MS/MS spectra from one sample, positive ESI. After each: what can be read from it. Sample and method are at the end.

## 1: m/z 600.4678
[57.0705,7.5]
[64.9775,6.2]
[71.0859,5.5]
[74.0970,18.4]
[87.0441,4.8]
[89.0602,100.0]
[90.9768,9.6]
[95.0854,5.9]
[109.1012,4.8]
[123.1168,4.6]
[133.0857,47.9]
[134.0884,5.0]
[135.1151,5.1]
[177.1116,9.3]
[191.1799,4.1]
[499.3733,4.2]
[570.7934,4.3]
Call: [M+NH4]+ of C30H62O10; probably Polidocanol, CCCCCCCCCCCCOCCOCCOCCOCCOCCOCCOCCOCCOCCO or a near isomer. Likely class: Organooxygen compounds. Confidence 0.74. Retention 749 s.
Annotated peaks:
- m/z 57.0705 C4H9+
- m/z 71.0859 C5H11+
- m/z 87.0441 C4H7O2+
- m/z 89.0602 C4H9O2+
- m/z 95.0854 C7H11+
- m/z 109.1012 C8H13+
- m/z 123.1168 C9H15+
- m/z 177.1116 C8H17O4+
- m/z 191.1799 C14H23+
Candidates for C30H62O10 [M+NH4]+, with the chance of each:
- Polidocanol, CCCCCCCCCCCCOCCOCCOCCOCCOCCOCCOCCOCCOCCO: 0.74
- something else: 0.26

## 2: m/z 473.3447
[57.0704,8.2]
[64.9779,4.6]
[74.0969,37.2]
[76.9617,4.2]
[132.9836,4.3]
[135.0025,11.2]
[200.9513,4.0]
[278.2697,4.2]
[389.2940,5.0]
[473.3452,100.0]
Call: Tentative composition C24H50NaO7+. Another ion of the same compound would help confirm this. Retention 697 s.

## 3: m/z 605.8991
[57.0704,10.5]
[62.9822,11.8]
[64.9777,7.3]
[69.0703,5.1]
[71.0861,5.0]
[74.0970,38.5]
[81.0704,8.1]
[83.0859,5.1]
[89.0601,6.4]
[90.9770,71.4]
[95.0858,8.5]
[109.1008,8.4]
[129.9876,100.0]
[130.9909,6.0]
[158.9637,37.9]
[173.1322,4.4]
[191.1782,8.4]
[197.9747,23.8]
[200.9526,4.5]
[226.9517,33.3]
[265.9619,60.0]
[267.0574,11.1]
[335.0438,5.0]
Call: Likely inorganic or metal-containing ion. Confidence 0.80. Retention 721 s.

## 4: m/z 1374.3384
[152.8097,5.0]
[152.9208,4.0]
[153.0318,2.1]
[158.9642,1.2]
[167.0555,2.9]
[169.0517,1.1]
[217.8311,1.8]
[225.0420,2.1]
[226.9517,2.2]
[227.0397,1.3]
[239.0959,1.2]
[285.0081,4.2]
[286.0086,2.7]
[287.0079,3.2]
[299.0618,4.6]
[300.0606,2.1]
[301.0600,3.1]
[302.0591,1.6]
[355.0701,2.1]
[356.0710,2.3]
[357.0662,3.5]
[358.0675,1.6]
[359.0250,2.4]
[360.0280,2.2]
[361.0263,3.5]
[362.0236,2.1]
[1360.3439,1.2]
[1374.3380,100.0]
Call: Unknown. Retention 737 s.

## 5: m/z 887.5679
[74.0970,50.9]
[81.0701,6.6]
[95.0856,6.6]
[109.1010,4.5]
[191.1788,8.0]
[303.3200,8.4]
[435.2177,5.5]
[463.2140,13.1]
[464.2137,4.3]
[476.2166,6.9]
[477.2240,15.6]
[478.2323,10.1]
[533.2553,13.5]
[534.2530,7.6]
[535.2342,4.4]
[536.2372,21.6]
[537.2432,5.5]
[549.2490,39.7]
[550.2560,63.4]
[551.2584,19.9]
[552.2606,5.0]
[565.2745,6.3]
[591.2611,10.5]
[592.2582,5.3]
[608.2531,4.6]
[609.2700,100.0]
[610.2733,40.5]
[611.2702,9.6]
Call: Likely formula C55H74N4O6 ([M+H]+, ion C55H75N4O6+). Likely class: Tetrapyrroles and derivatives. Confidence 0.75. Retention 704 s.
Annotated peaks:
- m/z 74.0970 C4H12N+
- m/z 81.0701 C6H9+
- m/z 95.0856 C7H11+
- m/z 109.1010 C8H13+
- m/z 191.1788 C14H23+
- m/z 463.2140 C29H27N4O2+
- m/z 533.2553 C33H33N4O3+
- m/z 535.2342 C32H31N4O4+
- m/z 549.2490 C33H33N4O4+
- m/z 591.2611 C35H35N4O5+
- m/z 609.2700 C35H37N4O6+
Candidates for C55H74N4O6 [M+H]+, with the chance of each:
- Bacteriochlorophyll B, CC=C1c2cc3[nH]c4c(c3C)C(=O)C(C(=O)OC)c4c3nc(cc4[nH]c(cc(n2)C1C)c(C(C)=O)c4C)C(C)C3CCC(=O)OCC=C(C)CCCC(C)CCCC(C)CCCC(C)C: 0.29
- something else: 0.71

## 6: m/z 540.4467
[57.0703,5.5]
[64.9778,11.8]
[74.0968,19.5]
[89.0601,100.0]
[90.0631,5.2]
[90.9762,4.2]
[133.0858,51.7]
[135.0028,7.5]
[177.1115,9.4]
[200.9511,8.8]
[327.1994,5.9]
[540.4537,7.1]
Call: Tentatively CCCCCCCCCCCCCCOCCOCCOCCOCCOCCOCCOCCO or a related isomer (C28H58O8, [M+NH4]+). Likely class: Organooxygen compounds. Confidence 0.52. Retention 776 s.
Annotated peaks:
- m/z 57.0703 C4H9+
Candidates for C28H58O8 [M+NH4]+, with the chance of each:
- CCCCCCCCCCCCCCOCCOCCOCCOCCOCCOCCOCCO: 0.38
- something else: 0.62

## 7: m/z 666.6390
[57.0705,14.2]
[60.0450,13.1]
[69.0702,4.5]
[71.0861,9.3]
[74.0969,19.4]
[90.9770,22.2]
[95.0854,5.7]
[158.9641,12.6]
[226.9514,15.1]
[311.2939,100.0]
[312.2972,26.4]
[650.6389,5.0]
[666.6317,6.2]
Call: Likely formula C42H84NO4 ([M]+, ion C42H84NO4+). Confidence 0.73. Retention 720 s.
Annotated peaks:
- m/z 57.0705 C4H9+
- m/z 60.0450 C2H6NO+
- m/z 69.0702 C5H9+
- m/z 71.0861 C5H11+
- m/z 74.0969 C4H12N+
- m/z 95.0854 C7H11+
- m/z 311.2939 C20H39O2+
Candidates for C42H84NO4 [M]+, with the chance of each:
- dimethylbis[2-(octadecanoyloxy)ethyl]azanium, CCCCCCCCCCCCCCCCCC(=O)OCC[N+](C)(C)CCOC(=O)CCCCCCCCCCCCCCCCC: 0.34
- something else: 0.66

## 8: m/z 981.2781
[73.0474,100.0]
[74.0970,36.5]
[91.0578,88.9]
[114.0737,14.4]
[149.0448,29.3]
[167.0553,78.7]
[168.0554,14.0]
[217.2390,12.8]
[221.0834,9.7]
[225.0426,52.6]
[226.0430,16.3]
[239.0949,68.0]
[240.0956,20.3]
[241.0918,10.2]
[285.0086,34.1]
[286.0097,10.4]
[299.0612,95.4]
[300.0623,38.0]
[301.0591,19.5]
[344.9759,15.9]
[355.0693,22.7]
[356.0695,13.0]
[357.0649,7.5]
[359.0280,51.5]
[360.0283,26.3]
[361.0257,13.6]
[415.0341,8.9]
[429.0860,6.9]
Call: Likely siloxane background ion. Confidence 0.95. Retention 773 s.

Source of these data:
Source given for the study: environmental samples
Acquired on: Q Exactive HF
Study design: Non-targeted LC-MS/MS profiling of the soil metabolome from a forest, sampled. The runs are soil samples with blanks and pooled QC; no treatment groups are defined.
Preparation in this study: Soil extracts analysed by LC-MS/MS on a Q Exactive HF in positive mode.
Sample metadata: material: forest soil; setting: forest; method: positive mode LC-MS/MS, Q Exactive HF
Title: Tuebingen Forest Soil Meta-Metabolome
